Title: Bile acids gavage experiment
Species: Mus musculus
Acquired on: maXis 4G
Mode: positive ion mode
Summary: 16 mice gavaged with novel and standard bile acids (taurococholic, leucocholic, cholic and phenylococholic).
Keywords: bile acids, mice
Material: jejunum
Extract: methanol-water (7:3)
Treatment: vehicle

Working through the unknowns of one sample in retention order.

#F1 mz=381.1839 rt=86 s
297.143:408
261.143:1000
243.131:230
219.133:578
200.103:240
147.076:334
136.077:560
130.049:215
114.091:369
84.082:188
Ion formula probably C15H29N2O9+. The call may need more than this one scan.
Peak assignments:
  114.091 C6H12NO+
  130.049 C5H8NO3+
  147.076 C5H11N2O3+
  219.133 C9H19N2O4+ (C6H10O5 lost)
  261.143 C11H21N2O5+ (C4H8O4 lost)
  297.143 C14H21N2O5+ (CH8O4 lost)

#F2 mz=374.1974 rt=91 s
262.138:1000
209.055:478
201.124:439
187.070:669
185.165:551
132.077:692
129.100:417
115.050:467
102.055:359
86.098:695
Small ions: 115.050 C4H7N2O2+, 102.055 C4H8NO2+.

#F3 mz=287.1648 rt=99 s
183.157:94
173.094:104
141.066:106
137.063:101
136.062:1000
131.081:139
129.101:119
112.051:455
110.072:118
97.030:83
Not annotated.

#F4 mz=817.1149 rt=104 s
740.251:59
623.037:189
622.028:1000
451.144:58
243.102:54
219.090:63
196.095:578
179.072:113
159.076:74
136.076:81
Small ions: 159.076 C6H11N2O3+, 136.076 C8H10NO+.

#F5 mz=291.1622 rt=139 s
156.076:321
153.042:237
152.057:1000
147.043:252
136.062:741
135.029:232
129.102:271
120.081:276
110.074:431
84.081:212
Small ions: 120.081 C8H10N+, 84.081 C5H10N+. Often a marker: 120.081 (phenylalanine immonium), 84.081 (lysine or pipecolate immonium); isomers are possible.

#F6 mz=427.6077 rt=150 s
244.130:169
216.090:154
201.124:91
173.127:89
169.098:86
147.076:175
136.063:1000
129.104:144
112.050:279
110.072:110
Small ions: 147.076 C5H11N2O3+, 112.050 C4H6N3O+.

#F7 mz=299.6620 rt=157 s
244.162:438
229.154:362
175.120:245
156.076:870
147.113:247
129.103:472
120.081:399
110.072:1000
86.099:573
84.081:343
Small ions: 84.081 C5H10N+. Often a marker: 84.081 (lysine or pipecolate immonium); isomers are possible.

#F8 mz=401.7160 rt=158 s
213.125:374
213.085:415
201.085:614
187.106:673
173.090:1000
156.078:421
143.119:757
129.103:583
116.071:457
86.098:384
Small ions: 143.119 C7H15N2O+, 129.103 C6H13N2O+, 116.071 C5H10NO2+.

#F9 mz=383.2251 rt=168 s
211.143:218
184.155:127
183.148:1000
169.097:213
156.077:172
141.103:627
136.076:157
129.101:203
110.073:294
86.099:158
Ion formula probably C18H31N4O5+. A better scan would help confirm this.
Peak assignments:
  136.076 C8H10NO+
  141.103 C7H13N2O+
  156.077 C6H10N3O2+
  169.097 C8H13N2O2+
  183.148 C10H19N2O+
  211.143 C11H19N2O2+ (C7H12N2O3 lost)

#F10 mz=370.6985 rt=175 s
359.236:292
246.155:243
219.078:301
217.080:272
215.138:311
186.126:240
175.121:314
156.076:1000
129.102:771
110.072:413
Small ions: 156.076 C6H10N3O2+.

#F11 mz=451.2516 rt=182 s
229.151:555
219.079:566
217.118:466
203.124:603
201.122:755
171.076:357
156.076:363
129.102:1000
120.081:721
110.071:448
Small ions: 171.076 C7H11N2O3+, 156.076 C6H10N3O2+, 129.102 C6H13N2O+, 120.081 C8H10N+, 110.071 C5H8N3+. Often a marker: 120.081 (phenylalanine immonium), 110.071 (histidine immonium); isomers are possible.

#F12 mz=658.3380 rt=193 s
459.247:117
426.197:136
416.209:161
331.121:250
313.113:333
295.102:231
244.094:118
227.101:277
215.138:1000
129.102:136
Small ions: 129.102 C6H13N2O+.

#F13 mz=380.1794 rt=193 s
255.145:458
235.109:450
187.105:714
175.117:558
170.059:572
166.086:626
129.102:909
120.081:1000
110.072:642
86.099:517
Ion formula probably C18H26N3O6+.

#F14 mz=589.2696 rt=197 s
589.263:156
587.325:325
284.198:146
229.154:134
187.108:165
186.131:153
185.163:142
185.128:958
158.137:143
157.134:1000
Small ions: 157.134 C8H17N2O+.

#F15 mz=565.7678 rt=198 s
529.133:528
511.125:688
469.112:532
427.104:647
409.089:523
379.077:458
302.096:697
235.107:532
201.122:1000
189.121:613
No annotation.

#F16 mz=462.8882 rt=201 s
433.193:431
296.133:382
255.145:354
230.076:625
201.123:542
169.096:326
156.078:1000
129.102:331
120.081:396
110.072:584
Small ions: 120.081 C8H10N+. Often a marker: 120.081 (phenylalanine immonium); isomers are possible.

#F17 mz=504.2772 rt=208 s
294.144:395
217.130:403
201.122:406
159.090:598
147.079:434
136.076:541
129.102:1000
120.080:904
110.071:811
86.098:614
Ion formula probably C25H38N5O6+.
Peak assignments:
  110.071 C5H8N3+
  120.080 C8H10N+
  129.102 C6H13N2O+
  136.076 C8H10NO+
  147.079 C8H9N3+•
  217.130 C8H17N4O3+
  294.144 C14H20N3O4+

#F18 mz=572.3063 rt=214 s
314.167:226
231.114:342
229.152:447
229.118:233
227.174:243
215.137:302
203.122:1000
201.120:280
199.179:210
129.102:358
Small ions: 129.102 C6H13N2O+.

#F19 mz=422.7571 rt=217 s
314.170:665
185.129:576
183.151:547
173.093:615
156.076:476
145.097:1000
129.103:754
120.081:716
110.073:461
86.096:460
Small ions: 156.076 C6H10N3O2+, 145.097 C6H13N2O2+, 129.103 C6H13N2O+, 120.081 C8H10N+, 86.096 C5H12N+. Often a marker: 120.081 (phenylalanine immonium), 86.096 (leucine or isoleucine immonium); isomers are possible.

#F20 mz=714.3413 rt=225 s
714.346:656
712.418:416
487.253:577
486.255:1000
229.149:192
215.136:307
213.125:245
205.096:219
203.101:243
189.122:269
Likely formula C34H47N7O10 ([M+H]+, ion C34H48N7O10+). A better scan would help confirm this.
Peak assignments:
  205.096 C9H11N5O+•
  213.125 C13H15N3+•
  714.346 C34H48N7O10+ (precursor)

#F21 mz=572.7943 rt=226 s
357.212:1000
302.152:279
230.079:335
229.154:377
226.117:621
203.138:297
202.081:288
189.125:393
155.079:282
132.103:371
Unknown.

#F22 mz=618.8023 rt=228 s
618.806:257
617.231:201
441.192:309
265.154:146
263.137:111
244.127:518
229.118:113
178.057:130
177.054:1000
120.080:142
Small ions: 120.080 C8H10N+.

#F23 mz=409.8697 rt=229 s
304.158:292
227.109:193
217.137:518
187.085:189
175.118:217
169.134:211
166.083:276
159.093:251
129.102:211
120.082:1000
Small ions: 169.134 C9H17N2O+.

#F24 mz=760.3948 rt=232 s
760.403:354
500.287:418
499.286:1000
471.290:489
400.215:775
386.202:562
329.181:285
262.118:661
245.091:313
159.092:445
Small ions: 159.092 C10H11N2+. Often a marker: 159.092 (tryptophan immonium); isomers are possible.

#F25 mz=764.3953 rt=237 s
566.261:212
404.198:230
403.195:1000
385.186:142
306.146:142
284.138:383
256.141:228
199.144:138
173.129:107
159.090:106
Likely CC(C)C(N)C(=O)NC(C(=O)NC(Cc1ccc(O)cc1)C(=O)N1CCCC1C(=O)NC(Cc1c[nH]c2ccccc12)C(=O)NC(C(=O)O)C(C)O)C(C)C or a close isomer (C39H53N7O9, [M+H]+). Class: Polypeptides.
Peak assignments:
  173.129 C8H17N2O2+
  199.144 C10H19N2O2+
  566.261 C29H36N5O7+ (C10H18N2O2 lost)
Ranked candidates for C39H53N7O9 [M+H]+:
  CC(C)C(N)C(=O)NC(C(=O)NC(Cc1ccc(O)cc1)C(=O)N1CCCC1C(=O)NC(Cc1c[nH]c2ccccc12)C(=O)NC(C(=O)O)C(C)O)C(C)C (0.71)
  none of these (0.29)

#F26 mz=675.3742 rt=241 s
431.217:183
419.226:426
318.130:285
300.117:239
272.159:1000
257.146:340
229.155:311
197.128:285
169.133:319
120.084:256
Not annotated.

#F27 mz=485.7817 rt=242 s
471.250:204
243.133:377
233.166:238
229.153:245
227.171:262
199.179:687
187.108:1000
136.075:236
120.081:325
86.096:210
Small ions: 120.081 C8H10N+, 86.096 C5H12N+. Often a marker: 120.081 (phenylalanine immonium), 86.096 (leucine or isoleucine immonium); isomers are possible.

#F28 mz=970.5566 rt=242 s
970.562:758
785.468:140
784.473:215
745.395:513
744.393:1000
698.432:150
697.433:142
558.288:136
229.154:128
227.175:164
Ion formula probably C48H76N9O12+. Another ion of the same compound would help confirm this.
Peak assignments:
  227.175 C12H23N2O2+
  229.154 C11H21N2O3+
  970.562 C48H76N9O12+ (precursor)

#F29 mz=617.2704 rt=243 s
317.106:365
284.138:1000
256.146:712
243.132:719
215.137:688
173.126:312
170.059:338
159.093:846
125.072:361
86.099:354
Small ions: 125.072 C6H9N2O+.

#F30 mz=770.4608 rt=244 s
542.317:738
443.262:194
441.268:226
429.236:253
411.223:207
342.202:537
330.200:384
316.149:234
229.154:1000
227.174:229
Ion formula probably C36H64N7O11+.
Peak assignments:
  227.174 C12H23N2O2+
  229.154 C11H21N2O3+
  316.149 C13H22N3O6+
  330.200 C13H26N6O4+•
